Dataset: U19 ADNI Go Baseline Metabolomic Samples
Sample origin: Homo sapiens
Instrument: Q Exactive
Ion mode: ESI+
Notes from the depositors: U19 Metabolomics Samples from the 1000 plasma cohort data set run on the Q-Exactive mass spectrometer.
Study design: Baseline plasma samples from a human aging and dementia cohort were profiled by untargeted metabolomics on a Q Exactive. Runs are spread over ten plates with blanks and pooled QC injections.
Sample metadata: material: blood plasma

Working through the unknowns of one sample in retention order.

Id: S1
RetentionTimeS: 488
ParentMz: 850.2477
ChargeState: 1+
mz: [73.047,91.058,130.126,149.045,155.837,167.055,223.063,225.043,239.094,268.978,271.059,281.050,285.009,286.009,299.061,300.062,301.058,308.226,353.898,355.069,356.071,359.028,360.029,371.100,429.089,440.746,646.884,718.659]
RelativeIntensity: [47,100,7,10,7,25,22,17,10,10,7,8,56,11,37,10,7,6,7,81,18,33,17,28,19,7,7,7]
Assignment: Reads as siloxane background ion. Confidence 0.95.

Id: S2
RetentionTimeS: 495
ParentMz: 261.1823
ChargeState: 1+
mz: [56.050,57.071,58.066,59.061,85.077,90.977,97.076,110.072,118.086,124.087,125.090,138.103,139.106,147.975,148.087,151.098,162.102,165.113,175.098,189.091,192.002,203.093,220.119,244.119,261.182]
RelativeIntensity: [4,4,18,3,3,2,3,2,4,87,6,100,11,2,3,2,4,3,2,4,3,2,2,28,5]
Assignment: Formula: undetermined. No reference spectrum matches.

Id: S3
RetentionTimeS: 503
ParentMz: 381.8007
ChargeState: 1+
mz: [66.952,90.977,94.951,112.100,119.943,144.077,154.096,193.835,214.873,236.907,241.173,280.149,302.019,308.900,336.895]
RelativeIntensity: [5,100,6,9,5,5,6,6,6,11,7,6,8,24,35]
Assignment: Reads as inorganic or metal-containing ion. Confidence 0.65.

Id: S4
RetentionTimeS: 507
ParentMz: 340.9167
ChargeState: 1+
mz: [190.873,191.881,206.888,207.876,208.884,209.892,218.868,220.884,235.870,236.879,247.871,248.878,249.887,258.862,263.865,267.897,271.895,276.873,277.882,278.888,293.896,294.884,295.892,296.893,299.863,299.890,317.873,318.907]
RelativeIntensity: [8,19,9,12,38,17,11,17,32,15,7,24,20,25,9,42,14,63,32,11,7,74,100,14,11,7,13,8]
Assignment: Reads as inorganic or metal-containing ion. Confidence 0.65.

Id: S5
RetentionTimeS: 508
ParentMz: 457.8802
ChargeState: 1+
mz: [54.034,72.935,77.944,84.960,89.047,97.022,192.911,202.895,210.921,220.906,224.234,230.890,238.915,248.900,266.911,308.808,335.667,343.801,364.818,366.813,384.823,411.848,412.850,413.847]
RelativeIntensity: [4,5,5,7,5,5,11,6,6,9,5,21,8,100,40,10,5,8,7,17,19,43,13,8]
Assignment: Reads as inorganic or metal-containing ion. Confidence 0.65.

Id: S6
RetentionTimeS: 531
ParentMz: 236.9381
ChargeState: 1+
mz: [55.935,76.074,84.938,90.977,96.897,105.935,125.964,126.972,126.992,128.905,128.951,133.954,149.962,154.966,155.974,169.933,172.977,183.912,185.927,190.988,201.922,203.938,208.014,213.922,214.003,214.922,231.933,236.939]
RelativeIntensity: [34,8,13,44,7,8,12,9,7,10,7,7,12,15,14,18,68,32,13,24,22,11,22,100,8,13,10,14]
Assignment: Reads as inorganic or metal-containing ion. Confidence 0.80.

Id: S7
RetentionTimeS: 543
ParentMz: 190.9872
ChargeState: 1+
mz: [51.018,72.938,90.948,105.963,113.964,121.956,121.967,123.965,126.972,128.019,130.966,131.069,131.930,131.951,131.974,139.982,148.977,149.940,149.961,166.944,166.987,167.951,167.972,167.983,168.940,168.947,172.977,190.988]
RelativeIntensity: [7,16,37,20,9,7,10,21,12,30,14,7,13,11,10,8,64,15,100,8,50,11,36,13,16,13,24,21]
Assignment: Reads as inorganic or metal-containing ion. Confidence 0.80.

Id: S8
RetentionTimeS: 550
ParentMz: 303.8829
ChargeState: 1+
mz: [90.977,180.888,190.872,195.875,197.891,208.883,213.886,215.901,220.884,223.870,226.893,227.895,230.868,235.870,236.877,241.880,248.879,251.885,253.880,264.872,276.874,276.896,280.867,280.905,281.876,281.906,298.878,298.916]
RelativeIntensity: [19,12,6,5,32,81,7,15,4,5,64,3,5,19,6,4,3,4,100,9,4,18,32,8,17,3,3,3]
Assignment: Reads as inorganic or metal-containing ion. Confidence 0.80.

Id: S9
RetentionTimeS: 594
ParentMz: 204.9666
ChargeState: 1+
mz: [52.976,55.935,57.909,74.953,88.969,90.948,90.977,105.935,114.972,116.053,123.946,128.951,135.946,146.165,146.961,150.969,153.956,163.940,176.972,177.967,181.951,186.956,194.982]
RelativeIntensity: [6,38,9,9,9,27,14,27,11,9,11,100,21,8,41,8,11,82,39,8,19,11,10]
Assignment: Reads as inorganic or metal-containing ion. Confidence 0.80.
